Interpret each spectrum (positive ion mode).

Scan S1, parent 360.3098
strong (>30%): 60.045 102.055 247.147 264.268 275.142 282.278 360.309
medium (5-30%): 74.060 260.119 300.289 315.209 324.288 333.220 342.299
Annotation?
Likely the lipid Cer 20:0;O3 (C20H41NO4, [M+H]+). tR 6.3 min.
Fragment ions: 60.045: C2H6NO+; 74.060: C3H8NO+; 102.055: C4H8NO2+; 264.268: C18H34N+ (loss of C2H8O4); 282.278: C18H36NO+ (loss of C2H6O3); 300.289: C18H38NO2+ (loss of C2H4O2); 324.288: C20H38NO2+ (loss of 2 H2O); 342.299: C20H40NO3+ (loss of H2O); 360.309: C20H42NO4+ precursor

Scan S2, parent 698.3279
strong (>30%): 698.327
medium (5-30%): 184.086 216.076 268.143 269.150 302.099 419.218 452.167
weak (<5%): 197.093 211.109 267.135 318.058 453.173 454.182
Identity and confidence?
Formula candidates: C34H53NO12P+ (97% of fragment height). Assuming C34H53NO12P+: assigned ions: 454.182 C18H33NO10P+, 452.167 C18H31NO10P+, 419.218 C20H36O7P+, 318.058 C8H17NO10P+, 302.099 C9H21NO8P+, 269.150 C11H26O5P+, 267.135 C11H24O5P+, 211.109 C8H20O4P+, 197.093 C7H18O4P+. tR 6.3 min.

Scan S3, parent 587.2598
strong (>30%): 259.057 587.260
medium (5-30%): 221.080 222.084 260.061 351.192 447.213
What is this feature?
No annotation. tR 6.3 min.

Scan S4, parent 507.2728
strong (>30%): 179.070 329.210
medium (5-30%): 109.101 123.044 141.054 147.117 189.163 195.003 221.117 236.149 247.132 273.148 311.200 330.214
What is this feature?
Small ions: 147.117 C11H15+, 141.054 C7H9O3+, 123.044 C7H7O2+, 109.101 C8H13+. tR 6.3 min.

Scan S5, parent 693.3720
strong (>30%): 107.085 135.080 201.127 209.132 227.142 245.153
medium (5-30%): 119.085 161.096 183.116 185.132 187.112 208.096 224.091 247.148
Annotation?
Small ions: 135.080 C9H11O+, 119.085 C9H11+, 107.085 C8H11+. tR 6.3 min.

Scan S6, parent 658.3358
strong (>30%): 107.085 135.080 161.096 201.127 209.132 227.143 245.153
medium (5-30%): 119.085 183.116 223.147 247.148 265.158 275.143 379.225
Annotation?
Formula candidates: C39H48NO8+ (100% of fragment height). The first would be C39H47NO8 as [M+H]+. Assuming C39H48NO8+: assigned ions: 379.225 C25H31O3+, 275.143 C20H19O+, 265.158 C19H21O+, 247.148 C19H19+, 245.153 C16H21O2+, 227.143 C16H19O+, 223.147 C17H19+, 209.132 C16H17+, 201.127 C14H17O+, 183.116 C14H15+, 161.096 C11H13O+, 135.080 C9H11O+, 119.085 C9H11+, 107.085 C8H11+. tR 6.4 min.

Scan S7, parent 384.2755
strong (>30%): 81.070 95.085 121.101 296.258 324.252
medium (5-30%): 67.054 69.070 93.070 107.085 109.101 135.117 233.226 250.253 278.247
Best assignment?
Likely formula C21H37NO5 ([M+H]+, ion C21H38NO5+). tR 6.4 min.
Fragment ions: 67.054: C5H7+; 69.070: C5H9+; 81.070: C6H9+; 93.070: C7H9+; 95.085: C7H11+; 107.085: C8H11+; 109.101: C8H13+; 121.101: C9H13+; 135.117: C10H15+; 233.226: C17H29+; 250.253: C17H32N+; 278.247: C18H32NO+; 296.258: C18H34NO2+ (loss of C3H4O3); 324.252: C19H34NO3+ (loss of C2H4O2)

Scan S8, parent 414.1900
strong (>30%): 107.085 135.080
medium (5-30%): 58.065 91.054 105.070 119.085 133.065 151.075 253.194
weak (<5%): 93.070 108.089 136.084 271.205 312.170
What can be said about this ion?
Formula candidates: C23H28NO6+ (89% of fragment height). Assuming C23H28NO6+: fragments: 253.194 C19H25+, 151.075 C9H11O2+, 135.080 C9H11O+, 133.065 C9H9O+, 119.085 C9H11+, 107.085 C8H11+, 105.070 C8H9+, 93.070 C7H9+, 91.054 C7H7+, 58.065 C3H8N+. tR 6.3 min.

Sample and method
Source: Alternaria
Mass spectrometer: Q Exactive
Preparation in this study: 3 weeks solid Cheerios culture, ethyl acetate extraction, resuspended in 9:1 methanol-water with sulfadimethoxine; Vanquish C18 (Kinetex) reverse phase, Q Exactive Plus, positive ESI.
Extract: ethyl acetate
Method: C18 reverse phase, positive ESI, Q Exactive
Time: 3 weeks
Material: fungal culture extract
Title: Chemical and Genetic Fungal Diversity
Tags: LCMS, ALTERNARIA
